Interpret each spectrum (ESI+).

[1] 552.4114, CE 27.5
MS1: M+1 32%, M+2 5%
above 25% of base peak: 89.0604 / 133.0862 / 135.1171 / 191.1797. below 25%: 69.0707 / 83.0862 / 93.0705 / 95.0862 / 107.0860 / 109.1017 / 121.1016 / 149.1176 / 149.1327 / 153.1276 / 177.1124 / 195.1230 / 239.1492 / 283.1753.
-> Ion formula probably C28H58NO9+. Estimated probability 0.64. RT 142 s.
Annotated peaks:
  239.1492 = C10H23O6+
  195.1230 = C8H19O5+
  191.1797 = C14H23+
  177.1124 = C8H17O4+
  153.1276 = C10H17O+
  149.1327 = C11H17+
  149.1176 = C7H17O3+
  133.0862 = C6H13O3+
  109.1017 = C8H13+
  107.0860 = C8H11+
  95.0862 = C7H11+
  93.0705 = C7H9+
  89.0604 = C4H9O2+
  83.0862 = C6H11+
  69.0707 = C5H9+

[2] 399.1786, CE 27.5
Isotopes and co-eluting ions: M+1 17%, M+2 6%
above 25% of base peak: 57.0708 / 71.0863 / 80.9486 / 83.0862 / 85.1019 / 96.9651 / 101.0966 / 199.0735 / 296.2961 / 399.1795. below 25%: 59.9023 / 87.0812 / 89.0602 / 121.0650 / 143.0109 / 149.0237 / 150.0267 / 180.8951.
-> Ion formula C18H32KO7+; adduct and structure open. Another ion of the same compound would help confirm this. Estimated probability 0.97. RT 146 s.
Annotated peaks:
  399.1795 = C18H32KO7+ precursor
  199.0735 = C8H16KO3+
  149.0237 = C8H5O3+
  143.0109 = C4H8KO3+
  121.0650 = C8H9O+
  101.0966 = C6H13O+
  89.0602 = C4H9O2+
  87.0812 = C5H11O+
  85.1019 = C6H13+
  83.0862 = C6H11+
  71.0863 = C5H11+
  57.0708 = C4H9+

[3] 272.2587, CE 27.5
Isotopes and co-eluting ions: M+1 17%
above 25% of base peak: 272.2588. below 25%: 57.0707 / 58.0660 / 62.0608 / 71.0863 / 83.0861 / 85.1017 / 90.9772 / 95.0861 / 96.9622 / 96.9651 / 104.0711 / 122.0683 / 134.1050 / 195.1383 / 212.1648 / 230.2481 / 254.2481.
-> Likely 2-(Dodecyldimethylammonio)acetate, CCCCCCCCCCCC[N+](C)(C)CC(=O)[O-] or a close isomer (C16H33NO2, [M+H]+). Estimated probability 0.70. RT 141 s.
Chance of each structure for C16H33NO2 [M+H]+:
  2-(Dodecyldimethylammonio)acetate, CCCCCCCCCCCC[N+](C)(C)CC(=O)[O-], p=0.70
  not listed, p=0.30
Annotated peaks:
  272.2588 = C16H34NO2+ precursor
  254.2481 = C16H32NO+
  230.2481 = C14H32NO+
  104.0711 = C4H10NO2+
  95.0861 = C7H11+
  85.1017 = C6H13+
  71.0863 = C5H11+
  62.0608 = C2H8NO+
  58.0660 = C3H8N+
  57.0707 = C4H9+

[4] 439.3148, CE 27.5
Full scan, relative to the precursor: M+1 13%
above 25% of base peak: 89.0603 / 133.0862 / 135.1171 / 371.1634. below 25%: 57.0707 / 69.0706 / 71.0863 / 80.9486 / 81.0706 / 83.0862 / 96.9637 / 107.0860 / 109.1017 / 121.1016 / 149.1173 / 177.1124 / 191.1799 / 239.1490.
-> By mass alone: 133.0862 C6H13O3+, 109.1017 C8H13+, 107.0860 C8H11+, 89.0603 C4H9O2+, 83.0862 C6H11+, 81.0706 C6H9+, 71.0863 C5H11+, 69.0706 C5H9+, 57.0707 C4H9+. Possible markers: 133.0862 (polyethylene glycol unit), 89.0603 (polyethylene glycol unit). RT 138 s.

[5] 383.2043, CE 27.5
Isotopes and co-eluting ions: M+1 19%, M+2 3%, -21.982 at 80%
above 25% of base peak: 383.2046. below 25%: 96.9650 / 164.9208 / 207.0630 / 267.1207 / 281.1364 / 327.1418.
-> Likely Tributyl citrate, CCCCOC(=O)CC(O)(CC(=O)OCCCC)C(=O)OCCCC (C18H32O7, [M+Na]+). Class: Carboxylic acids and derivatives. Estimated probability 0.88. RT 137 s.
Chance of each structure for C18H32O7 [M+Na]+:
  Tributyl citrate, CCCCOC(=O)CC(O)(CC(=O)OCCCC)C(=O)OCCCC, p=0.88
  tris(2-methylpropyl) 2-hydroxypropane-1,2,3-tricarboxylate, CC(C)COC(=O)CC(O)(CC(=O)OCC(C)C)C(=O)OCC(C)C, p=0.06
  not listed, p=0.06
Annotated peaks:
  383.2046 = C18H32NaO7+ precursor
  327.1418 = C14H24NaO7+
  281.1364 = C13H22NaO5+
  267.1207 = C12H20NaO5+
  207.0630 = C9H12NaO4+

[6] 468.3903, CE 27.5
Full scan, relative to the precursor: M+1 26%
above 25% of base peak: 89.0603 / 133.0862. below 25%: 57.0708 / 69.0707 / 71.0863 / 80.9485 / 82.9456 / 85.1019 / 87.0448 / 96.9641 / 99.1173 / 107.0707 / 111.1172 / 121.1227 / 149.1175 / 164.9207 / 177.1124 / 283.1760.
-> C24H54NO7+; most likely C24H50O7 as [M+NH4]+. No structure assigned. Estimated probability 0.74. RT 145 s.
Chance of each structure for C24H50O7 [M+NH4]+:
  Hexaethylene glycol monododecyl ether, CCCCCCCCCCCCOCCOCCOCCOCCOCCOCCO, p=0.52
  not listed, p=0.48
Annotated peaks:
  283.1760 = C12H27O7+
  149.1175 = C7H17O3+
  111.1172 = C8H15+
  107.0707 = C4H11O3+
  99.1173 = C7H15+
  87.0448 = C4H7O2+
  85.1019 = C6H13+
  71.0863 = C5H11+
  69.0707 = C5H9+
  57.0708 = C4H9+

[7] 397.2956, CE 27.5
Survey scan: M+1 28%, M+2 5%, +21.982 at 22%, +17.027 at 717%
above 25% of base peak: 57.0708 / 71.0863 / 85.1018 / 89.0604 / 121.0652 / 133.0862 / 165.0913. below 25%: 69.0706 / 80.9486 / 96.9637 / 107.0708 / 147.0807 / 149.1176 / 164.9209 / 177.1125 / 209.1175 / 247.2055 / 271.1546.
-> [M+H]+ of C23H40O5; a weak lead is nonoxynol 4, CCCCCCCCCc1ccc(OCCOCCOCCOCCO)cc1 or something close to it. Estimated probability 0.51. RT 143 s.
Chance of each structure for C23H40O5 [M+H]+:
  CCCCCCC(C)(C)c1ccc(OCCOCCOCCOCCO)cc1, p=0.17
  nonoxynol 4, CCCCCCCCCc1ccc(OCCOCCOCCOCCO)cc1, p=0.15
  not listed, p=0.68
Annotated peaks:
  271.1546 = C14H23O5+
  209.1175 = C12H17O3+
  165.0913 = C10H13O2+
  149.1176 = C7H17O3+
  147.0807 = C10H11O+
  121.0652 = C8H9O+
  107.0708 = C4H11O3+
  85.1018 = C6H13+
  71.0863 = C5H11+
  69.0706 = C5H9+
  57.0708 = C4H9+

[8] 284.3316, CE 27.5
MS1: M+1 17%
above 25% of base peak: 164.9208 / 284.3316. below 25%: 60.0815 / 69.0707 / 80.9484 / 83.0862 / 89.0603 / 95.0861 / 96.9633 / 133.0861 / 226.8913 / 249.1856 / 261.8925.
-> Ion formula probably C19H42N+. This spectrum alone may not be enough to confirm it. RT 143 s.

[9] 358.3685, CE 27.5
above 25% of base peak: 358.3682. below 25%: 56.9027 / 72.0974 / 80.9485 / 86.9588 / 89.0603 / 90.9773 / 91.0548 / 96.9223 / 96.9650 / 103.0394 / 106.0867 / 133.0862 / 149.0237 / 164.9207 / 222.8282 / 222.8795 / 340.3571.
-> Ion formula probably C22H48NO2+. This spectrum alone may not be enough to confirm it. The spectrum may be mixed. RT 146 s.

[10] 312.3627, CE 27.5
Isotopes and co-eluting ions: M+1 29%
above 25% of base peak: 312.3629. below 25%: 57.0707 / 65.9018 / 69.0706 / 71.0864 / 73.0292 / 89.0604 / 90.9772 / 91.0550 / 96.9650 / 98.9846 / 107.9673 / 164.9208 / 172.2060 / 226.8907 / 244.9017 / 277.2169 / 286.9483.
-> Ion formula probably C21H46N+. This spectrum alone may not be enough to confirm it. RT 141 s.

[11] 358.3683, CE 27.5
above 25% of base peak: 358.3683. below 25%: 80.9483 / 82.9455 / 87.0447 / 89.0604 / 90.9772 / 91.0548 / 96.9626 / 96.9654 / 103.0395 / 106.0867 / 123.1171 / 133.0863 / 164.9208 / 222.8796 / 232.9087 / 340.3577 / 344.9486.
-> Ion formula C22H48NO2+; adduct and structure open. The spectrum may be mixed. RT 136 s.

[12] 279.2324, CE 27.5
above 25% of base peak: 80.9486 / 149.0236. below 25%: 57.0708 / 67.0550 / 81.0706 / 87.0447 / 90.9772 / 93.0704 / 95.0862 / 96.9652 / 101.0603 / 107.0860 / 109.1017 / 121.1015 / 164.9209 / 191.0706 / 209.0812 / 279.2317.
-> Ion formula C18H31O2+; adduct and structure open. This scan alone may not settle the call. Some main peaks are unassigned, so the spectrum may be mixed. The spectrum may be mixed. RT 144 s.

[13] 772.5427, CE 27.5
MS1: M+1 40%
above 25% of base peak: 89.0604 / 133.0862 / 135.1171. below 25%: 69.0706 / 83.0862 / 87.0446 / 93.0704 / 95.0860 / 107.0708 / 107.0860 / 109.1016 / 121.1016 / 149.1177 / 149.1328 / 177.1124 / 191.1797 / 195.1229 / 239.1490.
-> Ion formula probably C38H78NO14+. This spectrum alone may not be enough to confirm it. Estimated probability 0.80. RT 137 s.
Annotated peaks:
  195.1229 = C8H19O5+
  191.1797 = C14H23+
  177.1124 = C8H17O4+
  149.1328 = C11H17+
  149.1177 = C7H17O3+
  133.0862 = C6H13O3+
  109.1016 = C8H13+
  107.0860 = C8H11+
  107.0708 = C4H11O3+
  95.0860 = C7H11+
  93.0704 = C7H9+
  89.0604 = C4H9O2+
  87.0446 = C4H7O2+
  83.0862 = C6H11+
  69.0706 = C5H9+

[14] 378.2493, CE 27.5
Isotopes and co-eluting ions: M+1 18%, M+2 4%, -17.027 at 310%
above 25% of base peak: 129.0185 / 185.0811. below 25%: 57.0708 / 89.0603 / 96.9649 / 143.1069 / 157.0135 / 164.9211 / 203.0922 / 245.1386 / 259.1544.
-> Likely Tributyl citrate, CCCCOC(=O)CC(O)(CC(=O)OCCCC)C(=O)OCCCC (C18H32O7, [M+NH4]+). Class: Carboxylic acids and derivatives. Estimated probability 0.72. RT 143 s.
Chance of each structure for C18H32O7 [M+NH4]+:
  Tributyl citrate, CCCCOC(=O)CC(O)(CC(=O)OCCCC)C(=O)OCCCC, p=0.72
  tris(2-methylpropyl) 2-hydroxypropane-1,2,3-tricarboxylate, CC(C)COC(=O)CC(O)(CC(=O)OCC(C)C)C(=O)OCC(C)C, p=0.05
  dibutyl 2-(1-butylperoxyethenyl)-2-hydroxybutanedioate, C=C(OOCCCC)C(O)(CC(=O)OCCCC)C(=O)OCCCC, p=0.03
  not listed, p=0.20
Annotated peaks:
  259.1544 = C13H23O5+
  245.1386 = C12H21O5+
  203.0922 = C9H15O5+
  185.0811 = C9H13O4+
  157.0135 = C6H5O5+
  143.1069 = C8H15O2+
  129.0185 = C5H5O4+
  57.0708 = C4H9+

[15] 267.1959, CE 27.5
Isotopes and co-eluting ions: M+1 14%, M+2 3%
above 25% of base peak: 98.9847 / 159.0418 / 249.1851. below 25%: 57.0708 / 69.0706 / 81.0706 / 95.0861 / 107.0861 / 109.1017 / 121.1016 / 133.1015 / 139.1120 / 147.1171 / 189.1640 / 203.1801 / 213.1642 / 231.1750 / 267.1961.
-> Ion formula C16H27O3+; adduct and structure open. Estimated probability 0.96. RT 147 s.
Annotated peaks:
  267.1961 = C16H27O3+ precursor
  249.1851 = C16H25O2+
  231.1750 = C16H23O+
  213.1642 = C16H21+
  203.1801 = C15H23+
  189.1640 = C14H21+
  147.1171 = C11H15+
  139.1120 = C9H15O+
  133.1015 = C10H13+
  109.1017 = C8H13+
  107.0861 = C8H11+
  95.0861 = C7H11+
  81.0706 = C6H9+
  69.0706 = C5H9+
  57.0708 = C4H9+

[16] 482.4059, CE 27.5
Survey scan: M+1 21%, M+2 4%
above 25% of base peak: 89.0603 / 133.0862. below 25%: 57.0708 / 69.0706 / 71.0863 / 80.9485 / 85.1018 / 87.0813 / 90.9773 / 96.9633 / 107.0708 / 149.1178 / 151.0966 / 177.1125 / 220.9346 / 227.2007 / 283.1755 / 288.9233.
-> C25H56NO7+; most likely C25H52O7 as [M+NH4]+. No structure assigned. Estimated probability 0.89. RT 146 s.
Chance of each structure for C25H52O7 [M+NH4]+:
  CCCCCCCCCCCCCOCCOCCOCCOCCOCCOCCO, p=0.23
  CCCCCCCCCCCC(C)OCCOCCOCCOCCOCCOCCO (in silico), p=0.06
  not listed, p=0.71
Annotated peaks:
  283.1755 = C12H27O7+
  227.2007 = C14H27O2+
  151.0966 = C6H15O4+
  149.1178 = C7H17O3+
  107.0708 = C4H11O3+
  87.0813 = C5H11O+
  85.1018 = C6H13+
  71.0863 = C5H11+
  69.0706 = C5H9+
  57.0708 = C4H9+

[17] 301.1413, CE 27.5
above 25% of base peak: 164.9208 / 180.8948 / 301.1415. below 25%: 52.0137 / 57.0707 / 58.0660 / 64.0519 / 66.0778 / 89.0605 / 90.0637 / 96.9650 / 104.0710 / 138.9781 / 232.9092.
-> Ion formula C16H22NaO4+; adduct and structure open. Another ion of the same compound would help confirm this. Some main peaks are unassigned, so the spectrum may be mixed. The spectrum may be mixed. RT 138 s.

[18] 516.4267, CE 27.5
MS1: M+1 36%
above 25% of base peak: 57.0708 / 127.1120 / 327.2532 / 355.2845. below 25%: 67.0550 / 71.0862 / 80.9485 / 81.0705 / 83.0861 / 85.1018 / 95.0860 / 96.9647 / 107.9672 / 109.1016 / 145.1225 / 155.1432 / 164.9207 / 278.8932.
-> Ion formula C29H58NO6+; adduct and structure open. Class: Glycerolipids. Estimated probability 1.00. RT 138 s.
Annotated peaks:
  155.1432 = C10H19O+
  145.1225 = C8H17O2+
  127.1120 = C8H15O+
  109.1016 = C8H13+
  95.0860 = C7H11+
  85.1018 = C6H13+
  83.0861 = C6H11+
  81.0705 = C6H9+
  71.0862 = C5H11+
  67.0550 = C5H7+
  57.0708 = C4H9+

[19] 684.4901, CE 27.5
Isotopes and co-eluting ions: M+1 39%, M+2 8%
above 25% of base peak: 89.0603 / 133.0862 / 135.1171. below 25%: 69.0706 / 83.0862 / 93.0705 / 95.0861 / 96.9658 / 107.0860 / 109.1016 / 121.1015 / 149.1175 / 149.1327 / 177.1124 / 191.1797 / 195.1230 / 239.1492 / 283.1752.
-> C34H70NO12+; most likely C34H66O12 as [M+NH4]+. No structure assigned. Estimated probability 0.70. RT 140 s.
Chance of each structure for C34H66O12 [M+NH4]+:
  CC(C)CC(C)(C#CC(C)(CC(C)C)OCCOCCOCCOCCOCCO)OCCOCCOCCOCCOCCO, p=0.35
  not listed, p=0.65
Annotated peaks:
  239.1492 = C10H23O6+
  195.1230 = C8H19O5+
  191.1797 = C14H23+
  177.1124 = C8H17O4+
  149.1327 = C11H17+
  149.1175 = C7H17O3+
  133.0862 = C6H13O3+
  109.1016 = C8H13+
  107.0860 = C8H11+
  95.0861 = C7H11+
  93.0705 = C7H9+
  89.0603 = C4H9O2+
  83.0862 = C6H11+
  69.0706 = C5H9+

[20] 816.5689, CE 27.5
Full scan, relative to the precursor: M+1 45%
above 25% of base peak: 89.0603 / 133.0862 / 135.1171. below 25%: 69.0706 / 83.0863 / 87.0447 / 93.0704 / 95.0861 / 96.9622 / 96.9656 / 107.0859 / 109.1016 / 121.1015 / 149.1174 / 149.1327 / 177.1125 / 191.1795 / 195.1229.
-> Ion formula probably C40H82NO15+. This spectrum alone may not be enough to confirm it. Estimated probability 0.83. RT 138 s.
Chance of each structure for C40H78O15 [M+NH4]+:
  CCCCCCCC(=O)OCCOCCOCCOCCOCCOCCOCCOCCOCCOCCOCCOCCOC(=O)CCCCCCC, p=0.31
  CCCCCCCCCC(=O)OCCOCCOCCOCCOCCOCCOCCOCCOCCOCCOCCOCCOC(=O)CCCCC, p=0.08
  CCCCC(CC)C(=O)OCCOCCOCCOCCOCCOCCOCCOCCOCCOCCOCCOCCOC(=O)C(CC)CCCC, p=0.08
  CCCCCCCC(=O)OCCOCCOCCOCCOCCOCCOCCOCCOCCOCCOCCOCCOC(=O)C(CC)CCCC, p=0.06
  not listed, p=0.47
Annotated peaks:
  195.1229 = C8H19O5+
  191.1795 = C14H23+
  177.1125 = C8H17O4+
  149.1327 = C11H17+
  149.1174 = C7H17O3+
  133.0862 = C6H13O3+
  109.1016 = C8H13+
  107.0859 = C8H11+
  95.0861 = C7H11+
  93.0704 = C7H9+
  89.0603 = C4H9O2+
  87.0447 = C4H7O2+
  83.0863 = C6H11+
  69.0706 = C5H9+

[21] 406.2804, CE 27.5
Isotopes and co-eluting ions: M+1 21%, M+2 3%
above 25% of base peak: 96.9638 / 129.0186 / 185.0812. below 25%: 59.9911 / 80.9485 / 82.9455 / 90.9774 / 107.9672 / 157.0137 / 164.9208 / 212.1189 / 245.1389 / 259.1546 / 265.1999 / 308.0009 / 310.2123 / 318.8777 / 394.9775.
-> C20H40NO7+; most likely C20H36O7 as [M+NH4]+. No structure assigned. This scan alone may not settle the call. Estimated probability 0.89. RT 140 s.
Chance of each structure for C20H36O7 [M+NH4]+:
  CCCCCCOC(=O)C(O)(CC(=O)OCCCC)CC(=O)OCCCC, p=0.16
  CCCCCCOC(=O)CC(O)(CC(=O)OCCCC)C(=O)OCCCC (in silico), p=0.09
  not listed, p=0.75
Annotated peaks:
  259.1546 = C13H23O5+
  245.1389 = C12H21O5+
  185.0812 = C9H13O4+
  157.0137 = C6H5O5+
  129.0186 = C5H5O4+

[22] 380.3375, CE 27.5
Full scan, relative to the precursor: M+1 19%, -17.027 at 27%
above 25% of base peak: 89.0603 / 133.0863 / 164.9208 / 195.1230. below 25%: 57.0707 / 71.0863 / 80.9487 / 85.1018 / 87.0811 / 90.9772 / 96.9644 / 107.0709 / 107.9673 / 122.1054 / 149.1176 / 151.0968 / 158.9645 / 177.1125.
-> [M+NH4]+ of C20H42O5; a weak lead is 3,6,9,12-Tetraoxatetracosan-1-ol, CCCCCCCCCCCCOCCOCCOCCOCCO or something close to it. Class: Organooxygen compounds. Estimated probability 0.59. RT 136 s.
Chance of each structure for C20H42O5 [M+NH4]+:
  3,6,9,12-Tetraoxatetracosan-1-ol, CCCCCCCCCCCCOCCOCCOCCOCCO, p=0.59
  2-[2-[2-(2-dodecan-2-yloxyethoxy)ethoxy]ethoxy]ethanol, CCCCCCCCCCC(C)OCCOCCOCCOCCO, p=0.15
  not listed, p=0.26
Annotated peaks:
  195.1230 = C8H19O5+
  151.0968 = C6H15O4+
  149.1176 = C7H17O3+
  107.0709 = C4H11O3+
  87.0811 = C5H11O+
  85.1018 = C6H13+
  71.0863 = C5H11+
  57.0707 = C4H9+

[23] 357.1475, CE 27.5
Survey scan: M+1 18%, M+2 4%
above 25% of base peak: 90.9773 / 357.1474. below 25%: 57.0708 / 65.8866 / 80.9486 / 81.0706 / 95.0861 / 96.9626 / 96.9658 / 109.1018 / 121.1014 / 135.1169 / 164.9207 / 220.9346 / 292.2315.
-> By mass alone: 109.1018 C8H13+, 95.0861 C7H11+, 81.0706 C6H9+. RT 139 s.

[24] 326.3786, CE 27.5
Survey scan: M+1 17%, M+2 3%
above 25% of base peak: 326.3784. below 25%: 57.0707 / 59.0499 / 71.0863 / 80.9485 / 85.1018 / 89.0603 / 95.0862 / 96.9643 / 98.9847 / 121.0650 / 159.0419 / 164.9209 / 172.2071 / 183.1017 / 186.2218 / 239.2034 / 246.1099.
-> Ion formula probably C22H48N+. RT 144 s.

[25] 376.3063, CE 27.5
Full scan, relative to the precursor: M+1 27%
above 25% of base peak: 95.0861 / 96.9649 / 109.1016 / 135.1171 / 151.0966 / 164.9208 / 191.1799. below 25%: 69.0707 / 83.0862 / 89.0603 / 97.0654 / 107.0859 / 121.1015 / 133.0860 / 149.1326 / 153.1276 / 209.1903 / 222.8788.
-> Ion formula probably C20H42NO5+. Estimated probability 0.67. RT 141 s.
Annotated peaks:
  191.1799 = C14H23+
  153.1276 = C10H17O+
  151.0966 = C6H15O4+
  149.1326 = C11H17+
  109.1016 = C8H13+
  107.0859 = C8H11+
  97.0654 = C6H9O+
  95.0861 = C7H11+
  83.0862 = C6H11+
  69.0707 = C5H9+

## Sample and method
Species: Homo sapiens
Instrument: Thermo Q Exactive Orbitrap
Material: adipose tissue
Clinical group: healthy
Extract: hexane phase (neutral lipids)
This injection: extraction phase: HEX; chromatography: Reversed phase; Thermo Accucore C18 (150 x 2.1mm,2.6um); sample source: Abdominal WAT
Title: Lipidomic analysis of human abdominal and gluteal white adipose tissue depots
